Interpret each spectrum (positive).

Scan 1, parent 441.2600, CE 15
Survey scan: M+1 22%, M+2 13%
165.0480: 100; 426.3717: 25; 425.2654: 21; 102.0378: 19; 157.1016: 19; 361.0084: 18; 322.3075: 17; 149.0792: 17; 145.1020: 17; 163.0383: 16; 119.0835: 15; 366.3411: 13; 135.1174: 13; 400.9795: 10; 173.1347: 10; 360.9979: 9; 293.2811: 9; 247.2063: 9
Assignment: Best ion formula, uncertain: C25H38NaO5+. Some main peaks are unassigned, so the spectrum may be mixed. RT = 80 s

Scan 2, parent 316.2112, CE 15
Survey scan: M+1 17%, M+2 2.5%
216.1233: 100 "C10H18NO4+"; 102.0919: 57 "C5H12NO+"; 159.0654: 52 "C7H11O4+"; 316.2111: 28 "C16H30NO5+ precursor"; 217.1251: 15; 115.0383: 14 "C5H7O3+"; 123.1171: 12 "C9H15+"; 128.1069: 7 "C7H14NO+"; 103.0953: 6; 165.0487: 6; 126.0546: 5 "C6H8NO2+"; 176.0898: 5; 176.0952: 4; 124.1195: 3; 129.1104: 2; 128.0639: 2; 109.1025: 2; 261.0898: 2
Assignment: Ion C16H30NO5+, likely [M+H]+ of C16H29NO5; structure open. RT = 83 s.
Possible structures for C16H29NO5 [M+H]+ (probability): 0.56 COC(=O)CCC(=O)OCCN1C(C)(C)CC(O)CC1(C)C | 0.44 not listed

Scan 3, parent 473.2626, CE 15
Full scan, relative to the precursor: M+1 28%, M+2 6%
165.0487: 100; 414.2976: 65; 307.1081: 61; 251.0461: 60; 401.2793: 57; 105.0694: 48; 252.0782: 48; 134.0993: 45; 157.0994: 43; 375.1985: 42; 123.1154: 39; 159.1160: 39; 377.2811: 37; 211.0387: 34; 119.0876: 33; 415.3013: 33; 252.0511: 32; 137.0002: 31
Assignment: By mass alone: 105.0694 C8H9+. No formula scored well. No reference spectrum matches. RT = 84 s

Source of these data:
Mass spectrometer: Waters SYNAPT G2-S
